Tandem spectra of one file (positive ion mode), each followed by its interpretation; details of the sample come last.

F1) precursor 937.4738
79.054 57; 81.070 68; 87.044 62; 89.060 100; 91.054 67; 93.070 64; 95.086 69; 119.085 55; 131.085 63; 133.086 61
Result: By mass alone: 131.085 C10H11+, 119.085 C9H11+, 95.086 C7H11+, 93.070 C7H9+, 91.054 C7H7+, 89.060 C4H9O2+, 87.044 C4H7O2+, 81.070 C6H9+, 79.054 C6H7+. Possible markers: 91.054 (benzyl or tropylium), 89.060 (polyethylene glycol unit). No confident formula. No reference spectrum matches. RT = 440 s

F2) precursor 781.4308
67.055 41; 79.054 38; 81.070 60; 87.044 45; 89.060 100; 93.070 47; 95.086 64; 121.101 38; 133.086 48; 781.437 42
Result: By mass alone: 121.101 C9H13+, 95.086 C7H11+, 93.070 C7H9+, 89.060 C4H9O2+, 87.044 C4H7O2+, 81.070 C6H9+, 79.054 C6H7+, 67.055 C5H7+. Possible markers: 89.060 (polyethylene glycol unit). No confident formula. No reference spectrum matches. RT = 443 s

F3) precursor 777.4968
71.086 20 [C5H11+]; 81.070 26 [C6H9+]; 87.044 31 [C4H7O2+]; 89.060 62 [C4H9O2+]; 95.085 27 [C7H11+]; 107.086 19 [C8H11+]; 133.086 34; 133.101 19; 135.117 19 [C10H15+]; 777.498 100 [C38H74NaO14+ precursor]
Result: Best ion formula, uncertain: C38H74NaO14+. Another ion of the same compound would help confirm this. RT = 442 s

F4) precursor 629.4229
57.070 6 [C4H9+]; 67.054 5 [C5H7+]; 71.086 7 [C5H11+]; 81.070 5 [C6H9+]; 85.101 6 [C6H13+]; 87.044 9 [C4H7O2+]; 89.060 24 [C4H9O2+]; 93.070 4 [C7H9+]; 133.086 10; 629.424 100 [C32H62NaO10+ precursor]
Result: Best ion formula, uncertain: C32H62NaO10+. Another ion of the same compound would help confirm this. RT = 443 s

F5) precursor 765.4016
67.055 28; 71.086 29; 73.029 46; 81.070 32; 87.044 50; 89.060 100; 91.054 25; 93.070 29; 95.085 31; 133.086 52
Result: By mass alone: 95.085 C7H11+, 93.070 C7H9+, 91.054 C7H7+, 89.060 C4H9O2+, 87.044 C4H7O2+, 81.070 C6H9+, 73.029 C3H5O2+, 71.086 C5H11+, 67.055 C5H7+. Possible markers: 91.054 (benzyl or tropylium), 89.060 (polyethylene glycol unit). No confident formula. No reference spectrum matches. RT = 440 s

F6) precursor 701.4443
71.086 6 [C5H11+]; 81.070 5 [C6H9+]; 87.044 18 [C4H7O2+]; 89.060 23 [C4H9O2+]; 95.086 5 [C7H11+]; 133.086 13; 199.132 7 [C11H19O3+]; 227.200 6 [C14H27O2+]; 255.231 10 [C16H31O2+]; 701.445 100 [C35H66NaO12+ precursor]
Result: Best ion formula, uncertain: C35H66NaO12+. Another ion of the same compound would help confirm this. RT = 442 s

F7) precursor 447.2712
81.070 3 [C6H9+]; 95.085 1 [C7H11+]; 109.101 1 [C8H13+]; 207.054 1; 227.202 5; 255.231 3 [C16H31O2+]; 321.132 2 [C15H22NaO6+]; 321.166 2 [C16H26NaO5+]; 333.323 1; 447.270 100 [C24H40NaO6+ precursor]
Result: Best ion formula, uncertain: C24H40NaO6+. This scan alone may not settle the call. RT = 441 s

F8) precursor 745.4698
57.070 19 [C4H9+]; 71.086 22 [C5H11+]; 87.044 69 [C4H7O2+]; 89.060 100 [C4H9O2+]; 95.086 19 [C7H11+]; 133.086 52; 171.138 25 [C10H19O2+]; 199.133 26 [C11H19O3+]; 255.231 39 [C16H31O2+]; 745.472 40 [C37H70NaO13+ precursor]
Result: Best ion formula, uncertain: C37H70NaO13+. Another ion of the same compound would help confirm this. RT = 441 s

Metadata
Species: Homo sapiens
Instrument: Q Exactive
Study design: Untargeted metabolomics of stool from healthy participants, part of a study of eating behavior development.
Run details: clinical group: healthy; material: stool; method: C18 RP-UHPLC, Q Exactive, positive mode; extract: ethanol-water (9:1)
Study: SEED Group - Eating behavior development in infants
